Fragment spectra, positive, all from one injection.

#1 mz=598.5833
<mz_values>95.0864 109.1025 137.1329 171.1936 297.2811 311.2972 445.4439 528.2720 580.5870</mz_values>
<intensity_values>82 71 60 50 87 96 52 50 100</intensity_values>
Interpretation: Fragments: 311.2972 C20H39O2+, 297.2811 C19H37O2+, 109.1025 C8H13+, 95.0864 C7H11+. Likely formula C37H72O4 ([M+NH4]+, ion C37H76NO4+). Confidence 0.72. It comes off at 4314 s.
Chance of each structure for C37H72O4 [M+NH4]+: 2-hexadecanoyloxypentyl hexadecanoate, CCCCCCCCCCCCCCCC(=O)OCC(CCC)OC(=O)CCCCCCCCCCCCCCC, p=0.12 | 2-heptadecanoyloxypropyl heptadecanoate, CCCCCCCCCCCCCCCCC(=O)OCC(C)OC(=O)CCCCCCCCCCCCCCCC, p=0.03 | something else, p=0.85

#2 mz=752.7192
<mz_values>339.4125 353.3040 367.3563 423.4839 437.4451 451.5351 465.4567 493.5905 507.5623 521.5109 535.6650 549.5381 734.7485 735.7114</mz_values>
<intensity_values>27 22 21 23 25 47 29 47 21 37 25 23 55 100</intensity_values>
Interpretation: Ion formula probably C47H94NO5+. It comes off at 4316 s.

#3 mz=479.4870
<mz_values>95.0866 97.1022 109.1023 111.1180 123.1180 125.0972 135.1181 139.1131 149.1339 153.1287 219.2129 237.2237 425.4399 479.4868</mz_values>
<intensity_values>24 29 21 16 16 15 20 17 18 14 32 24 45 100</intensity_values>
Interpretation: Main product ions: 425.4399 C28H57O2+, 219.2129 C16H27+, 97.1022 C7H13+. Tentatively [(Z)-tetradec-5-enyl] octadecanoate, CCCCCCCCC=CCCCCOC(=O)CCCCCCCCCCCCCCCCC or a related isomer (C32H62O2, [M+H]+). Confidence 0.50. It comes off at 4316 s.

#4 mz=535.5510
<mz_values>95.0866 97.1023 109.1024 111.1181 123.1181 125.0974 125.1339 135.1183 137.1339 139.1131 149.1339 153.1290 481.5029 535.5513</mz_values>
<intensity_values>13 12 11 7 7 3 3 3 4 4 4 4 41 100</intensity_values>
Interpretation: Likely inorganic or metal-containing ion. This scan alone may not settle the call. Confidence 0.70. It comes off at 4318 s.

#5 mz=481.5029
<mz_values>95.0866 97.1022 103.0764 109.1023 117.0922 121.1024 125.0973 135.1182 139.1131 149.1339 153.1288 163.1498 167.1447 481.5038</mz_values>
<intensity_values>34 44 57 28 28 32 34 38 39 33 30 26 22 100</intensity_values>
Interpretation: Peaks explained: 139.1131 C9H15O+, 135.1182 C10H15+, 125.0973 C8H13O+, 103.0764 C5H11O2+, 97.1022 C7H13+, 95.0866 C7H11+. Tentatively Methyl hentriacontanoate, CCCCCCCCCCCCCCCCCCCCCCCCCCCCCCC(=O)OC or a related isomer (C32H64O2, [M+H]+). Likely class: Fatty Acyls. Confidence 0.51. It comes off at 4320 s.
Chance of each structure for C32H64O2 [M+H]+: Methyl hentriacontanoate, CCCCCCCCCCCCCCCCCCCCCCCCCCCCCCC(=O)OC, p=0.21 | ethyl triacontanoate, CCCCCCCCCCCCCCCCCCCCCCCCCCCCCC(=O)OCC, p=0.05 | hexyl hexacosanoate, CCCCCCCCCCCCCCCCCCCCCCCCCC(=O)OCCCCCC, p=0.04 | something else, p=0.70

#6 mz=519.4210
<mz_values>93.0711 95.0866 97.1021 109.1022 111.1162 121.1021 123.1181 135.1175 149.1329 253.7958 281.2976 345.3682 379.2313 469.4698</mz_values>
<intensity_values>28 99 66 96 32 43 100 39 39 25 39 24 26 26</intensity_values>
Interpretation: Tentative formulas, best first: C31H55N2O4+ 0.32. Fragments with one fitting formula: 123.1181 C9H15+, 109.1022 C8H13+, 97.1021 C7H13+, 95.0866 C7H11+, 93.0711 C7H9+. It comes off at 4323 s.

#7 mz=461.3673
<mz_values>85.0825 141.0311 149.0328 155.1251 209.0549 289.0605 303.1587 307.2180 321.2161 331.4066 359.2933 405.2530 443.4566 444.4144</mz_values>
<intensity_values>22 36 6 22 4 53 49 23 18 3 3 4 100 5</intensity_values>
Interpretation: Ion formula probably C29H49O4+. This scan alone may not settle the call. Much of the strong signal is not assigned to this ion. It comes off at 4327 s.

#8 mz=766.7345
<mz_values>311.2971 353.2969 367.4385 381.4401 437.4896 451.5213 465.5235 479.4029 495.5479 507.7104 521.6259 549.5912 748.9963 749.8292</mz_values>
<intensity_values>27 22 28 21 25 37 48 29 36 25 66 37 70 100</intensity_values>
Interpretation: Ion formula probably C48H96NO5+. It comes off at 4339 s.

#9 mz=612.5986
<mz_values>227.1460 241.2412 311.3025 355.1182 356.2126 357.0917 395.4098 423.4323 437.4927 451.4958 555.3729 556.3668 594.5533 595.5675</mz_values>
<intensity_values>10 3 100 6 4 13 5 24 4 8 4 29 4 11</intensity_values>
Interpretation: Main product ions: 595.5675 C38H75O4+, 451.4958 C31H63O+. Likely formula C38H74O4 ([M+NH4]+, ion C38H78NO4+). Much of the strong signal is not assigned to this ion. It comes off at 4341 s.

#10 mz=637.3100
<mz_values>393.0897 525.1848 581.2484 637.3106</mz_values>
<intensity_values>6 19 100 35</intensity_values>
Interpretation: Tentative formulas, best first: C29H49O15+ 0.33. Mass differences fit C4H8 to 581.2484. It comes off at 4343 s.

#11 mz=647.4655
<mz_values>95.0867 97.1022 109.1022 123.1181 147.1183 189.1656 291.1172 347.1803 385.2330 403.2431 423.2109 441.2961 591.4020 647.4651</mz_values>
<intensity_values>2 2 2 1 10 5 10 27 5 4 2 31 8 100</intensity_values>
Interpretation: Main product ions: 291.1172 C16H20O3P+, 147.1183 C11H15+. Tentatively Irgafos 168, CC(C)(C)c1ccc(OP(Oc2ccc(C(C)(C)C)cc2C(C)(C)C)Oc2ccc(C(C)(C)C)cc2C(C)(C)C)c(C(C)(C)C)c1 or a related isomer (C42H63O3P, [M+H]+). Likely class: Benzene and substituted derivatives. Confidence 0.61. It comes off at 4345 s.
Chance of each structure for C42H63O3P [M+H]+: Irgafos 168, CC(C)(C)c1ccc(OP(Oc2ccc(C(C)(C)C)cc2C(C)(C)C)Oc2ccc(C(C)(C)C)cc2C(C)(C)C)c(C(C)(C)C)c1, p=0.30 | tris(3,5-ditert-butylphenyl) phosphite, CC(C)(C)c1cc(OP(Oc2cc(C(C)(C)C)cc(C(C)(C)C)c2)Oc2cc(C(C)(C)C)cc(C(C)(C)C)c2)cc(C(C)(C)C)c1, p=0.04 | something else, p=0.66

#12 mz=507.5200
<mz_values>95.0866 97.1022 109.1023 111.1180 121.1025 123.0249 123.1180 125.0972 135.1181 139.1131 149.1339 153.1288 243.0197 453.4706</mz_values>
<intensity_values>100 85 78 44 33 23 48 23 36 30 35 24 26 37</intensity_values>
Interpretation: Fragments: 109.1023 C8H13+, 97.1022 C7H13+, 95.0866 C7H11+. Ion formula probably C34H67O2+. Confidence 0.78. It comes off at 4354 s.

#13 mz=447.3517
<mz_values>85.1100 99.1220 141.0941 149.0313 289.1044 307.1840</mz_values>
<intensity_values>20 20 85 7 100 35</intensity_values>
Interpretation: Ion formula probably C28H47O4+. This scan alone may not settle the call. Much of the strong signal is not assigned to this ion. It comes off at 4358 s.

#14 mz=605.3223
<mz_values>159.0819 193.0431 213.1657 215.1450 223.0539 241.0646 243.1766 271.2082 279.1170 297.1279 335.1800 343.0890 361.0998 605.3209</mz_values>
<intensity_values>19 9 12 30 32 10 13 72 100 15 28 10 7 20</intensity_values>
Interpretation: Main product ions: 271.2082 C19H27O+, 223.0539 C11H12O3P+, 215.1450 C15H19O+, 159.0819 C11H11O+. [M+H]+ of C33H50O6P2; probably Bis (2,4-di-tert-butylphenyl) pentaerythritol diphosphite, CC(C)(C)c1ccc(OP2OCC3(CO2)COP(Oc2ccc(C(C)(C)C)cc2C(C)(C)C)OC3)c(C(C)(C)C)c1 or a near isomer. Likely class: Benzene and substituted derivatives. Confidence 0.90. It comes off at 4361 s.
Chance of each structure for C33H50O6P2 [M+H]+: Bis (2,4-di-tert-butylphenyl) pentaerythritol diphosphite, CC(C)(C)c1ccc(OP2OCC3(CO2)COP(Oc2ccc(C(C)(C)C)cc2C(C)(C)C)OC3)c(C(C)(C)C)c1, p=0.38 | something else, p=0.62

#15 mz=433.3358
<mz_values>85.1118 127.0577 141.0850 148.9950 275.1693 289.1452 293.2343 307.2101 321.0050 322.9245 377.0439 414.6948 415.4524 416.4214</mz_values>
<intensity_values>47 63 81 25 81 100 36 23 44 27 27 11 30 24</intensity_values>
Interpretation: Ion formula probably C27H45O4+. Much of the strong signal is not assigned to this ion. It comes off at 4363 s.

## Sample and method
Source: Mus musculus
Acquired on: LTQ Orbitrap Velos
Preparation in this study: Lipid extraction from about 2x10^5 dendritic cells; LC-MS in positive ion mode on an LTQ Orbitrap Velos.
Time: 0 h
Treatment: untreated
Method: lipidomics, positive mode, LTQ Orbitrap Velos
Material: dendritic cells
Study: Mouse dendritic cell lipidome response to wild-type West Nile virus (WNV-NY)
Keywords: omics, proteomics, West Nile virus
